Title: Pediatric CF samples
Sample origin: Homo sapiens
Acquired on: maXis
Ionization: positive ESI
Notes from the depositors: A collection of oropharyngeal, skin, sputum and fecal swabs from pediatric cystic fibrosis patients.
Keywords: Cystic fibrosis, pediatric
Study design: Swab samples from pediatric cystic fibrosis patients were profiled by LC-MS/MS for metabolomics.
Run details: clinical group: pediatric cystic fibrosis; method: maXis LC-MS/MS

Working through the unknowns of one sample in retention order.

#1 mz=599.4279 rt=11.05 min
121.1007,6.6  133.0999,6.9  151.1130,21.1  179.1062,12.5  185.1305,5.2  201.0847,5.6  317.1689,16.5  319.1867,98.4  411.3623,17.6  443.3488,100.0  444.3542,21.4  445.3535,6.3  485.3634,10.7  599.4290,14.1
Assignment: Tentative composition C37H59O6+. This scan alone may not settle the call.

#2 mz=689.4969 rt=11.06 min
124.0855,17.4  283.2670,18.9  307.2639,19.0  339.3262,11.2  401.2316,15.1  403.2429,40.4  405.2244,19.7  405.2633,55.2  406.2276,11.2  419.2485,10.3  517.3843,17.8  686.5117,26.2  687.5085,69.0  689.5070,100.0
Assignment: Not annotated.

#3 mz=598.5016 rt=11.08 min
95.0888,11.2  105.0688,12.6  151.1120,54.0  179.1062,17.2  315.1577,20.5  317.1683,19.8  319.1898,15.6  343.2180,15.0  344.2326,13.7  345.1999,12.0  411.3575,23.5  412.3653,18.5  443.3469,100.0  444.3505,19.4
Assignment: Tentative composition C35H68NO6+. Much of the strong signal is not assigned to this ion.

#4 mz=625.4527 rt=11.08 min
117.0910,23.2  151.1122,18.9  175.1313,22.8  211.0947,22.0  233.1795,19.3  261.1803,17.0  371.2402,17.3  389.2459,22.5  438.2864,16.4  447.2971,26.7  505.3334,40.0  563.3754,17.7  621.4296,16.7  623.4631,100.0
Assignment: Small ions: 117.0910 C6H13O2+.

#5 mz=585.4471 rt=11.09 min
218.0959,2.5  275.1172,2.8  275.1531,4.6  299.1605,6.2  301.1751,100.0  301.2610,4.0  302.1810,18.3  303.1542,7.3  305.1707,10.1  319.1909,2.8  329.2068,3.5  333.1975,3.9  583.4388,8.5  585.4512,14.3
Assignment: Tentative composition C37H61O5+. This scan alone may not settle the call. Much of the strong signal is not assigned to this ion.

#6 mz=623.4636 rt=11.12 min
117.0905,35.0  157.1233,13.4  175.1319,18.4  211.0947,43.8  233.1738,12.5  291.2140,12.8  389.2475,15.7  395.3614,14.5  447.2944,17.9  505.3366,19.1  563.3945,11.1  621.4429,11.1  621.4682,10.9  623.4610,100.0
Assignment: Tentative composition C38H64NaO5+. Another ion of the same compound would help confirm this.

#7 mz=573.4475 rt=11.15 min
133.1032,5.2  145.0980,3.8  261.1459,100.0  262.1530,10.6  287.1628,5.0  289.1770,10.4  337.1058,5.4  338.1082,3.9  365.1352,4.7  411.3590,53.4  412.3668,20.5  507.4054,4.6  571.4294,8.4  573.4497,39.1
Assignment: Tentative composition C36H61O5+. This scan alone may not settle the call.

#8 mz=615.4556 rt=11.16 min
173.1307,6.9  315.1558,8.3[C17H24NaO4+]  317.1718,100.0[C17H26NaO4+]  318.1754,13.2  319.1889,8.4[C19H27O4+]  326.1982,6.8  329.1727,12.0  331.1827,6.0  333.2034,11.6  395.3646,7.8  411.3568,9.3[C27H48NaO+]  613.4390,15.5  613.4788,9.7  615.4535,38.5[C36H64NaO6+ precursor]
Assignment: Tentative composition C36H64NaO6+. This scan alone may not settle the call.

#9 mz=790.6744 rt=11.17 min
109.1018,4.7[C8H13+]  133.0854,5.5  219.1259,4.0  239.1341,3.5  309.2768,100.0[C20H37O2+]  310.2867,14.8  373.1938,3.8  397.3786,3.2  503.2878,4.0  585.4388,4.1  786.5663,5.8  787.5607,14.4  787.5998,9.5  788.5754,12.6
Assignment: Ion C45H92NO9+, likely [M+NH4]+ of C45H88O9; structure open. This scan alone may not settle the call.
Ranked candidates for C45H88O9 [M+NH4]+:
  CCCCCCCCC=CCCCCCCCC(=O)OCCOCCOCCOCCOCCOCCOCCOCCCCCCCCCCCCC (in silico): 15%
  something else: 85%

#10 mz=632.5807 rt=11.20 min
209.1124,3.9  283.2625,100.0[C18H35O2+]  284.2662,21.1  285.2705,4.4  307.2597,7.0  308.2689,6.7  317.1756,4.2  346.2031,3.5  373.2294,4.0  629.0882,18.0  629.4280,17.8  629.7626,15.8  630.0918,3.5  630.4782,6.5
Assignment: Tentative composition C37H78NO6+.
Ranked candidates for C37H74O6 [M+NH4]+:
  CCCCCCCCCCCCCCCC(=O)OCCOCCOCCOCCOCCCCCCCCCCCCC: 49%
  something else: 51%

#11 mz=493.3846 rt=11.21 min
223.1308,3.5  269.1342,38.8[C12H22NaO5+]  270.1411,2.5  381.2603,97.7[C20H38NaO5+]  382.2657,25.6  493.3832,100.0[C28H54NaO5+ precursor]
Assignment: Ion C28H54NaO5+, likely [M+Na]+ of C28H54O5; structure open.
Ranked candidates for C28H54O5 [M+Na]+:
  2-ethylhexyl 6-[6-(2-ethylhexoxy)-6-oxohexoxy]hexanoate, CCCCC(CC)COC(=O)CCCCCOCCCCCC(=O)OCC(CC)CCCC: 21%
  CCCCC(CC)COC(=O)CC(OCC(CC)CCCC)C(=O)OCC(CC)CCCC (in silico): 3%
  something else: 76%

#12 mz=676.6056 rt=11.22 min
239.1455,3.0  283.2611,100.0[C18H35O2+]  284.2658,18.6  285.2679,4.6  307.2614,11.7[C20H35O2+]  337.1027,18.5  361.2381,2.1  365.1348,31.1  366.1403,4.3  391.2479,2.2  673.4992,3.5  676.6086,2.5[C39H82NO7+ precursor]
Assignment: [M+NH4]+ of C39H78O7; probably CCCCCCCCCCCCCCCC(=O)OCCOCCOCCOCCOCCOCCCCCCCCCCCCC or a near isomer.
Ranked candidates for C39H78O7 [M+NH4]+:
  CCCCCCCCCCCCCCCC(=O)OCCOCCOCCOCCOCCOCCCCCCCCCCCCC: 72%
  something else: 28%

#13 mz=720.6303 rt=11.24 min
133.0977,3.2  183.0995,3.2  283.1783,2.8  283.2614,100.0[C18H35O2+]  284.2664,12.2  285.2647,4.8  307.2646,17.9  308.2641,6.4  324.2602,2.6  717.5047,5.3  718.4896,4.7  718.5507,2.9  718.6006,3.7  720.6352,3.6[C41H86NO8+ precursor]
Assignment: [M+NH4]+ of C41H82O8; a weak lead is CCCCCCCCCCCCCCCC(=O)OCCOCCOCCOCCOCCOCCOCCCCCCCCCCCCC or something close to it.
Ranked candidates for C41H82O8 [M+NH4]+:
  CCCCCCCCCCCCCCCC(=O)OCCOCCOCCOCCOCCOCCOCCCCCCCCCCCCC: 61%
  something else: 39%

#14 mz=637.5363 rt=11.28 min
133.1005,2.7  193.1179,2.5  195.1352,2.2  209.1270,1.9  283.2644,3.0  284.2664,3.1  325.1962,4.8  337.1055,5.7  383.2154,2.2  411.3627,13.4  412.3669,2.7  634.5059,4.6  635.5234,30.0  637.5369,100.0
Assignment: Tentative composition C39H73O6+. This scan alone may not settle the call.

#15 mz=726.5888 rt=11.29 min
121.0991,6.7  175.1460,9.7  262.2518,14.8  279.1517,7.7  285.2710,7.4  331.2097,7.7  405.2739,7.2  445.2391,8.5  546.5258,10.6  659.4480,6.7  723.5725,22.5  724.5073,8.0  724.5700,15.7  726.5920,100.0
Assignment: The ion is C42H80NO8+. This scan alone may not settle the call.
